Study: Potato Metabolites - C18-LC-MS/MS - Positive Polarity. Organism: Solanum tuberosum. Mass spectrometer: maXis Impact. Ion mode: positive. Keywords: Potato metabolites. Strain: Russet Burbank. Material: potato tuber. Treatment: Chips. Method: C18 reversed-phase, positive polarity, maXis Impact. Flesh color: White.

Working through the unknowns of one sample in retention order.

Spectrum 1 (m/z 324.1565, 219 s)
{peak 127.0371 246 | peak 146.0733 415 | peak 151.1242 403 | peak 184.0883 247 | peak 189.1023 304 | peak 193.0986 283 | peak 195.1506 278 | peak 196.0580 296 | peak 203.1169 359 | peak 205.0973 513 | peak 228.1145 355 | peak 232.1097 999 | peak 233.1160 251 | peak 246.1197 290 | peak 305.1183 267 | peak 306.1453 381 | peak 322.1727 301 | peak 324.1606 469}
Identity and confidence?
Mass differences fit H2O to 306.1453. Tentative formulas, best first: C15H22N3O5+ (score 0.08, explains 67%). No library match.

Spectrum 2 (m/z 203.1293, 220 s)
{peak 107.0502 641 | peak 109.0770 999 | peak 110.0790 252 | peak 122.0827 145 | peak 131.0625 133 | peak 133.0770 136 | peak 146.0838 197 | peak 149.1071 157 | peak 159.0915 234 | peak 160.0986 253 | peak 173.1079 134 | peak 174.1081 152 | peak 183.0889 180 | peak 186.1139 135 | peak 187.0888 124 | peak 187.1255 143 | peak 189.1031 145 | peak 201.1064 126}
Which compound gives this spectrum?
Fragments with one fitting formula: 159.0915 C10H11N2+, 149.1071 C9H13N2+, 109.0770 C6H9N2+. Possible markers: 159.0915 (tryptophan immonium). Formula: undetermined. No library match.

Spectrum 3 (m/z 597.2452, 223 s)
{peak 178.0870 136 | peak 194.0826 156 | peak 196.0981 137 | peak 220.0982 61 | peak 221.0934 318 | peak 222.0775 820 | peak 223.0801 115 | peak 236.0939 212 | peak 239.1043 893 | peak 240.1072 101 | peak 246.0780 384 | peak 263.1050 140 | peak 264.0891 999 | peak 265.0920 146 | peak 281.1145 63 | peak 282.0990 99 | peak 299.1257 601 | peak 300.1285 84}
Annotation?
Ion formula probably C26H37N4O12+.

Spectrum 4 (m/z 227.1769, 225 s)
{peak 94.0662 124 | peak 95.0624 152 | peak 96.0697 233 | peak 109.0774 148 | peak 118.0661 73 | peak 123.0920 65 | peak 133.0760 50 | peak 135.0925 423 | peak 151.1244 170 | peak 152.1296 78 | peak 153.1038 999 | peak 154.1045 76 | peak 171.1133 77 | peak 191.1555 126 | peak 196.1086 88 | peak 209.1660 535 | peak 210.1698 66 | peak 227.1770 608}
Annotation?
Mass differences fit H2O to 209.1660, 2 H2O to 191.1555. Ion formula probably C12H23N2O2+. This scan alone may not settle the call.

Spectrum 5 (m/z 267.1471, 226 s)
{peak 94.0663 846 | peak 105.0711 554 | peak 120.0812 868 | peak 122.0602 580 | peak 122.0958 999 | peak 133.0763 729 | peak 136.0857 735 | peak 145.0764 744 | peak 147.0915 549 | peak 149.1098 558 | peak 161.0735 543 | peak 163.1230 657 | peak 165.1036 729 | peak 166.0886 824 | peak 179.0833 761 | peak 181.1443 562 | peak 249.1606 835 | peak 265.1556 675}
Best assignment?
Ion formula probably C12H19N4O3+. This scan alone may not settle the call.

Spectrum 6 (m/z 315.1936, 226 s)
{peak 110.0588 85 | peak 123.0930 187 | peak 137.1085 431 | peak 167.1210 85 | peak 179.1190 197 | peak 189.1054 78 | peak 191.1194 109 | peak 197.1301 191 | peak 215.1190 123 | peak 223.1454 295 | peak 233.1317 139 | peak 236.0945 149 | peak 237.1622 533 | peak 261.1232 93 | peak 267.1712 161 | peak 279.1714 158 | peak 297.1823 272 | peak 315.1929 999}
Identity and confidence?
Mass differences fit H2O to 297.1823, 2 H2O to 279.1714. Ion C15H27N2O5+, likely [M+H]+ of C15H26N2O5; structure open.

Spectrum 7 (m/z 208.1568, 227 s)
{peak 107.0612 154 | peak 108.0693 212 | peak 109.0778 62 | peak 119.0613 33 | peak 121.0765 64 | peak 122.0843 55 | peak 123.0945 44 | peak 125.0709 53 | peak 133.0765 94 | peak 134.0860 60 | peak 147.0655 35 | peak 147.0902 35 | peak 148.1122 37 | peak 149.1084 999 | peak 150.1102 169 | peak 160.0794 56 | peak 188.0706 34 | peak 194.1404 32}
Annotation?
Ion C10H18N5+, likely [M+H]+ of C10H17N5; structure open.

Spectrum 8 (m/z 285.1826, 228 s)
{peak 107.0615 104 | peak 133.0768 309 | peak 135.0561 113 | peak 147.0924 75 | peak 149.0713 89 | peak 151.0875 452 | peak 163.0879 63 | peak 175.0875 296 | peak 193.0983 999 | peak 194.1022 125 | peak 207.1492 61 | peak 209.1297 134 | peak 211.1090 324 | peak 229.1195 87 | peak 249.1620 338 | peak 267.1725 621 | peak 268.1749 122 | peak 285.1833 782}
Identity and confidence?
Mass differences fit H2O to 267.1725, 2 H2O to 249.1620. Formula: undetermined. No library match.

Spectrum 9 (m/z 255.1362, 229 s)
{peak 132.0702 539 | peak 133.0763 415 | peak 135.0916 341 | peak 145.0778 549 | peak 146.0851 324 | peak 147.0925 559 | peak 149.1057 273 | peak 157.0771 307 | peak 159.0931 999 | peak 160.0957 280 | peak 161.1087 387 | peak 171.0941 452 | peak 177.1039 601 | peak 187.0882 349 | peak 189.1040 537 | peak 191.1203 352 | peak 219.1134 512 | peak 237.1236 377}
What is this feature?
Mass differences fit CH2O2 + H2O to 191.1203. Tentative formulas, best first: C10H24O5P+ (score 0.13, explains 75%). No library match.

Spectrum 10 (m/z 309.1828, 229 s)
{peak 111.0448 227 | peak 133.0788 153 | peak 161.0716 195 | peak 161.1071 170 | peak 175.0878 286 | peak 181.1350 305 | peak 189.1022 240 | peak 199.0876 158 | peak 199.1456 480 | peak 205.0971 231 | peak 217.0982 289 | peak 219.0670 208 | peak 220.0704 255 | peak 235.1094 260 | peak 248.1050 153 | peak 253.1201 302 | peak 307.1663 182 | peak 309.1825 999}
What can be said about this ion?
Mass differences fit C4H8 to 253.1201. Fragments with one fitting formula: 161.1071 C10H13N2+, 111.0448 C6H7O2+. Formula: undetermined. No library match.

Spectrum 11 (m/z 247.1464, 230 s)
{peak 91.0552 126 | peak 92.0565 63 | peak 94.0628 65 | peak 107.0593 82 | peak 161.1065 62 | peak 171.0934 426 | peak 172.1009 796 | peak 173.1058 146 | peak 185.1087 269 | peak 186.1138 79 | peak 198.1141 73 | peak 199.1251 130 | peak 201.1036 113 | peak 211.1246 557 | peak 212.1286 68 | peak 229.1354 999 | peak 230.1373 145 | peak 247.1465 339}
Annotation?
Mass differences fit H2O to 229.1354, 2 H2O to 211.1246, C2H6O to 201.1036. Fragments with one fitting formula: 91.0552 C7H7+. Formula: undetermined. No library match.

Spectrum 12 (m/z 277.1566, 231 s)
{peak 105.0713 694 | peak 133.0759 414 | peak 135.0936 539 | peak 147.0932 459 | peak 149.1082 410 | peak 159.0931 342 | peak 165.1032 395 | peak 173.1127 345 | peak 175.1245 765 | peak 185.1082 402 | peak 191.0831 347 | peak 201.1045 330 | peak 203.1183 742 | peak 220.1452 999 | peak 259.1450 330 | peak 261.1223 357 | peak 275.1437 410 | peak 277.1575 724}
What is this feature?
Mass differences fit H2O to 259.1450. Formula: undetermined. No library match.

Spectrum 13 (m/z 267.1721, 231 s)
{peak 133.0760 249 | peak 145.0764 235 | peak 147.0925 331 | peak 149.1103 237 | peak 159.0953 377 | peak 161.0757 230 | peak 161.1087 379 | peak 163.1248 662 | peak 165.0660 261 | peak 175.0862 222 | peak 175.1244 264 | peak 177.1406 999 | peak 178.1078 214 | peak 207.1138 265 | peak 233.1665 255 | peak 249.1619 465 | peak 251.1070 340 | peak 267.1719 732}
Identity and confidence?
Mass differences fit H2O to 249.1619. Ion formula probably C19H23O+. The call may need more than this one scan. Much of the strong signal is not assigned to this ion.

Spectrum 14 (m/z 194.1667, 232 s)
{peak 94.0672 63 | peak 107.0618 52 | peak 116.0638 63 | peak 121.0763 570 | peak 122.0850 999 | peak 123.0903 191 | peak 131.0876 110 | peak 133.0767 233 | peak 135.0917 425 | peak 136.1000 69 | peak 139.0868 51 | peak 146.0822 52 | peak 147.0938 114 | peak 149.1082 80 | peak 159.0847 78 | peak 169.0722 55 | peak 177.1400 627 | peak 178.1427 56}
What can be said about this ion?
Mass differences fit NH3 to 177.1400. Ion C11H20N3+, likely [M+H]+ of C11H19N3; structure open. This scan alone may not settle the call.
Chance of each structure for C11H19N3 [M+H]+: 4% Cc1ccc(N)c(NCCCCN)c1 (in silico); 4% Cc1cncc(C)c1N(C)CC(C)N; 3% (2-butan-2-yl-4,6-dimethylpyrimidin-5-yl)methanamine, CCC(C)c1nc(C)c(CN)c(C)n1; 89% not listed

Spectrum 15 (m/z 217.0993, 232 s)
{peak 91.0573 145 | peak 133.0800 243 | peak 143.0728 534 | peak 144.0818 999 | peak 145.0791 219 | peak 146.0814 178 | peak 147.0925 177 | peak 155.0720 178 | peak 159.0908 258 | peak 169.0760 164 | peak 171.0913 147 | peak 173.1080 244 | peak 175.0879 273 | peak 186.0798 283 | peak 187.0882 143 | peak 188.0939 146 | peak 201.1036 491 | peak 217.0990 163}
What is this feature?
Mass differences fit CH2O to 187.0882, C2H2O to 175.0879. Fragments with one fitting formula: 144.0818 C10H10N+. Tentative formulas, best first: C9H14FN2O3+ (score 0.11, explains 65%). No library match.
